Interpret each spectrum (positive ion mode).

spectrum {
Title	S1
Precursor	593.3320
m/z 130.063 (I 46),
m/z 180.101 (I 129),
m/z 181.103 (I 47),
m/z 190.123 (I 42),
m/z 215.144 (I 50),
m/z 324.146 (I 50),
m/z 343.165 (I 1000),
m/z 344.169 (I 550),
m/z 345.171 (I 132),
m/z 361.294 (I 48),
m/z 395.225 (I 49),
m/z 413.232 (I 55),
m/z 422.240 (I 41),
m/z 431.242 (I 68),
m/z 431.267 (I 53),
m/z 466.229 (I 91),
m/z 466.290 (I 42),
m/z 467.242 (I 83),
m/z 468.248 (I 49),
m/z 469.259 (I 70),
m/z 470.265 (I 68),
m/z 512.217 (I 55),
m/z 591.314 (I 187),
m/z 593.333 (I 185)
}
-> Likely formula C33H44N4O6 ([M+H]+, ion C33H45N4O6+). Estimated probability 0.81. Retention 6.5 min.
Assigned peaks: 593.333 = C33H45N4O6+ (precursor) | 467.242 = C28H35O6+ loss of C5H10N4 | 466.229 = C26H32N3O5+ loss of C7H13NO | 431.267 = C28H35N2O2+ loss of C5H10N2O4 | 422.240 = C25H32N3O3+ loss of C8H13NO3 | 395.225 = C19H31N4O5+ loss of C14H14O | 344.169 = C14H24N4O6+• | 190.123 = C12H16NO+ | 180.101 = C10H14NO2+
Chance of each structure for C33H44N4O6 [M+H]+: CCC1=C(C)C(=O)NC1CC1=NC(=Cc2[nH]c(CC3NC(=O)C(CC)C3C)c(C)c2CCC(=O)O)C(CCC(=O)O)=C1C (in silico) 12% | CCC=C(C)C(Cc1[nH]c(C=C2N=C(CC3NC(=O)C(C)=C3CC)C(C)=C2CCC(=O)O)c(CCC(=O)O)c1C)NC=O 4% | none of these 84%

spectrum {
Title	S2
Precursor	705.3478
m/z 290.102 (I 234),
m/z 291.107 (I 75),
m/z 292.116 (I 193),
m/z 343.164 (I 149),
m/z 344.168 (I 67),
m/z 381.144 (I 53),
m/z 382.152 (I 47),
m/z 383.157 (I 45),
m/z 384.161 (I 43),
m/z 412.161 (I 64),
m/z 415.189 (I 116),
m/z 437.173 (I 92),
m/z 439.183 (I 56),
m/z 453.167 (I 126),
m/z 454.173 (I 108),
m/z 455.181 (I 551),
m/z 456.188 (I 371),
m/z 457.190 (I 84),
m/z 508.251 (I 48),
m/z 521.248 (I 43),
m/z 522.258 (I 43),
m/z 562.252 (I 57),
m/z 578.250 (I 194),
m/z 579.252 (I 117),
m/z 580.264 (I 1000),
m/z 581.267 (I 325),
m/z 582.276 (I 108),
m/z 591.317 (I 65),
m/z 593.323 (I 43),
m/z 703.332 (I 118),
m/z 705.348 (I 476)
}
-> Likely formula C38H48N4O9 ([M+H]+, ion C38H49N4O9+). Likely class: Tetrapyrroles and derivatives. Another ion of the same compound would help confirm this. Estimated probability 0.72. Retention 6.7 min.
Assigned peaks: 705.348 = C38H49N4O9+ (precursor) | 591.317 = C33H43N4O6+ loss of C5H6O3 | 582.276 = C31H40N3O8+ loss of C7H9NO | 579.252 = C31H37N3O8+• | 562.252 = C31H36N3O7+ loss of C7H13NO2 | 522.258 = C29H36N3O6+ loss of C9H13NO3 | 508.251 = C26H38NO9+ loss of C12H11N3 | 454.173 = C27H24N3O4+ | 437.173 = C29H25O4+ | 415.189 = C27H27O4+ | 382.152 = C24H20N3O2+ | 381.144 = C21H21N2O5+ | 343.164 = C19H23N2O4+ | 292.116 = C15H18NO5+ | 290.102 = C15H16NO5+

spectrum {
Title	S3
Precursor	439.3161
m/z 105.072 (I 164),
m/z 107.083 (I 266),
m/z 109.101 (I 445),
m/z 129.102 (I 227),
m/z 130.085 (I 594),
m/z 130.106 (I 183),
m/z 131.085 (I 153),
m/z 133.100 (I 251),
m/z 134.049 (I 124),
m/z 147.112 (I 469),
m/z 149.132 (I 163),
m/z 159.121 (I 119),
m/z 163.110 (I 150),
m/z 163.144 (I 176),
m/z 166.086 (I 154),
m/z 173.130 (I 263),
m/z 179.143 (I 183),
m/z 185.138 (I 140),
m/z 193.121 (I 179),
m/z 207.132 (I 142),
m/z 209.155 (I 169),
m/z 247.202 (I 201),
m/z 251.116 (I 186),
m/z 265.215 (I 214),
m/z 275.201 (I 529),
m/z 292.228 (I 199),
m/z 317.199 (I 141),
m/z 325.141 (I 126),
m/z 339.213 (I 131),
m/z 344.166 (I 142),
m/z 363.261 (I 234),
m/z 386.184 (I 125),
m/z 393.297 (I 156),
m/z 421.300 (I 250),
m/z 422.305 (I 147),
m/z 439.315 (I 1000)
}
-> By mass alone: 149.132 C11H17+, 147.112 C6H15N2O2+, 133.100 C10H13+, 131.085 C10H11+, 129.102 C6H13N2O+, 109.101 C8H13+. No formula scored well. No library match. Retention 6.5 min.

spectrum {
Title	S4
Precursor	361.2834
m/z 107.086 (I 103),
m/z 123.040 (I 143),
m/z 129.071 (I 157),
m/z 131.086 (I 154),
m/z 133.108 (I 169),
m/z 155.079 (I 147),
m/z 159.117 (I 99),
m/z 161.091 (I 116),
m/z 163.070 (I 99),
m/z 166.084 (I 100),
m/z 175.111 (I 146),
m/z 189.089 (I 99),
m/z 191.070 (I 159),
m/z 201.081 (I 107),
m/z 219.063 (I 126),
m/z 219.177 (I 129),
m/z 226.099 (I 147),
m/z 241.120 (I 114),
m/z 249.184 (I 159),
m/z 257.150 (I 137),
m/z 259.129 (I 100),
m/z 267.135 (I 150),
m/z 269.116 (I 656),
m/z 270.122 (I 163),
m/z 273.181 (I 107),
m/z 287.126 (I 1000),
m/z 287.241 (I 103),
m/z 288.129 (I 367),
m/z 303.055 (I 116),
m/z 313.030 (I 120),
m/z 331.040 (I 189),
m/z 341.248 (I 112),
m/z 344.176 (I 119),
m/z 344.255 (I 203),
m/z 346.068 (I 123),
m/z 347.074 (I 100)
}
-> Ion formula probably C22H37N2O2+. Another ion of the same compound would help confirm this. Much of the strong signal is not assigned to this ion. Retention 6.4 min.

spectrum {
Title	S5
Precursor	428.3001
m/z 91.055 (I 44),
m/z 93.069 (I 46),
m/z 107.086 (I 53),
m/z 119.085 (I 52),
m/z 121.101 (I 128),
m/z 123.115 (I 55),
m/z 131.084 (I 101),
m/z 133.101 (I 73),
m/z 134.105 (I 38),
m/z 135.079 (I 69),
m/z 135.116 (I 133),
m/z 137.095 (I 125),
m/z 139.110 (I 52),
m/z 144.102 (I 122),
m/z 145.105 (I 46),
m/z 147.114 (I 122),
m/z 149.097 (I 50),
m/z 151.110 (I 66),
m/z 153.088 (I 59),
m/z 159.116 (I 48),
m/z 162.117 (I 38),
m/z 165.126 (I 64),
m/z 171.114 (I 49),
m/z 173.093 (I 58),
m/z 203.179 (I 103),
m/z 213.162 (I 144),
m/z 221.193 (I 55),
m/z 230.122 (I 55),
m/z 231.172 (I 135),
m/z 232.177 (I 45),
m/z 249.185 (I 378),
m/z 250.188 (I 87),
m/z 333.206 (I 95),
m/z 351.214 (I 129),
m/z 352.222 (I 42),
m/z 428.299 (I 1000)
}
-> Tentatively the lipid CAR 16:2;O2 (C23H41NO6, [M+H]+). Estimated probability 0.67. Retention 6.7 min.
Assigned peaks: 428.299 = C23H42NO6+ (precursor) | 352.222 = C20H32O5+• | 351.214 = C20H31O5+ loss of C3H11NO | 333.206 = C20H29O4+ loss of C3H13NO2 | 249.185 = C16H25O2+ loss of C7H17NO4 | 231.172 = C16H23O+ loss of C7H19NO5 | 213.162 = C16H21+ | 203.179 = C15H23+ | 165.126 = C11H17O+ | 159.116 = C12H15+ | 144.102 = C7H14NO2+ | 139.110 = C9H15O+ | 137.095 = C9H13O+ | 135.116 = C10H15+ | 135.079 = C9H11O+ | 133.101 = C10H13+ | 131.084 = C10H11+ | 121.101 = C9H13+ | 119.085 = C9H11+ | 107.086 = C8H11+ | 93.069 = C7H9+

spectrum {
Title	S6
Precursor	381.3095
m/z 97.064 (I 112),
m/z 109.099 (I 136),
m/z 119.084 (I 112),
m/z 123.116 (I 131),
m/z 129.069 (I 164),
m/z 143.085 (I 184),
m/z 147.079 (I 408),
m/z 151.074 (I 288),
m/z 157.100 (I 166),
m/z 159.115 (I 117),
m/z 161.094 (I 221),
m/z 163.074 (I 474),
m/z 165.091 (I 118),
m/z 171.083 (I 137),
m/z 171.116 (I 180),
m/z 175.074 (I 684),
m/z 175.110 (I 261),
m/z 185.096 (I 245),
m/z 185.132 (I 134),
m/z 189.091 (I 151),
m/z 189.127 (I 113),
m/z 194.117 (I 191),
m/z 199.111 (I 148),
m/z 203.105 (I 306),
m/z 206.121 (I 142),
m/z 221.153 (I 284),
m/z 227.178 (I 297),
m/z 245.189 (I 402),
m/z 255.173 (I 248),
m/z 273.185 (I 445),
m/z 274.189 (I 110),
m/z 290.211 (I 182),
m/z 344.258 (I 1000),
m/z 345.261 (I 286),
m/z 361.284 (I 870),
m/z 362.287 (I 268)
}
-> By mass alone: 171.116 C13H15+, 143.085 C11H11+, 123.116 C9H15+, 119.084 C9H11+. Candidate ion formulas, none certain: C22H41N2O3+ (score 0.10, explains 55%). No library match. Retention 6.4 min.

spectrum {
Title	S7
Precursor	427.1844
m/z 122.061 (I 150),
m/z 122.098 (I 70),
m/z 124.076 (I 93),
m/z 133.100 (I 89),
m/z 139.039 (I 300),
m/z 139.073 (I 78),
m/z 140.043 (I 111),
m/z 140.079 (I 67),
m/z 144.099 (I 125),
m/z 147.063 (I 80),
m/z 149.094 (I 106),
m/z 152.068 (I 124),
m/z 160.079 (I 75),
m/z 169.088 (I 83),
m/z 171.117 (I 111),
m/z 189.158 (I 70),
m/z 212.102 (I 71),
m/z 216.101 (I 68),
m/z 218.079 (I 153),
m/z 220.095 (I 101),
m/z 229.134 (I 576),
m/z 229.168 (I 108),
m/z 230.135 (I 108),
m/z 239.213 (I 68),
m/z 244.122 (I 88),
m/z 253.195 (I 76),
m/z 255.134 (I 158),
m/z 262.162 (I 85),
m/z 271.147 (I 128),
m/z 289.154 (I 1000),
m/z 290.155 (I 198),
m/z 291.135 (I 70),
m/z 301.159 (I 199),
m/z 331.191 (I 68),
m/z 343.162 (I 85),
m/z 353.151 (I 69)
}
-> By mass alone: 171.117 C13H15+, 133.100 C10H13+, 124.076 C7H10NO+. No formula scored well. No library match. Retention 6.4 min.

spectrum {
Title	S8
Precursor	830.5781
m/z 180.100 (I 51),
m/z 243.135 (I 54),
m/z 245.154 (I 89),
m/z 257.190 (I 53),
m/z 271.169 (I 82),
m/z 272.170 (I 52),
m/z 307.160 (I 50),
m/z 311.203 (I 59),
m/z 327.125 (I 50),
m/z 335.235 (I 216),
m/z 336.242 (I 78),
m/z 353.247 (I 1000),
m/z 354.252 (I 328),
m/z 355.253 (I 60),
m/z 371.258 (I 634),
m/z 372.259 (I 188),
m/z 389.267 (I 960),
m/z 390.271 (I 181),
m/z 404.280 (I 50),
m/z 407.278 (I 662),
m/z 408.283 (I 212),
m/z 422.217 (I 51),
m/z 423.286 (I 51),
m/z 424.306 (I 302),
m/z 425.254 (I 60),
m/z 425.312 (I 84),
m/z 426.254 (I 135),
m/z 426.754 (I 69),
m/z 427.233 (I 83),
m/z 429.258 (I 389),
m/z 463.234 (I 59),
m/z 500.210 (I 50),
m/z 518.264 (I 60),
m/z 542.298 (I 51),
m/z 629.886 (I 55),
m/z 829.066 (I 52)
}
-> Ion formula probably C48H80NO10+. Another ion of the same compound would help confirm this. Estimated probability 0.85. Retention 6.6 min.
Assigned peaks: 429.258 = C33H33+ | 427.233 = C22H35O8+ | 426.254 = C30H34O2+• | 424.306 = C24H42NO5+ | 423.286 = C28H39O3+ | 422.217 = C22H32NO7+ | 407.278 = C24H39O5+ | 404.280 = C24H38NO4+ | 389.267 = C24H37O4+ | 371.258 = C24H35O3+ | 353.247 = C24H33O2+ | 335.235 = C24H31O+ | 311.203 = C14H31O7+ | 271.169 = C18H23O2+ | 257.190 = C18H25O+ | 245.154 = C16H21O2+ | 180.100 = C10H14NO2+

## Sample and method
The study covers: Homo sapiens, Rattus norvegicus
Mass spectrometer: maXis
Preparation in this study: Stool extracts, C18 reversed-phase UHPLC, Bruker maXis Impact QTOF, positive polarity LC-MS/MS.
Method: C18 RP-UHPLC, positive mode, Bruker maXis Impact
Material: stool
Project: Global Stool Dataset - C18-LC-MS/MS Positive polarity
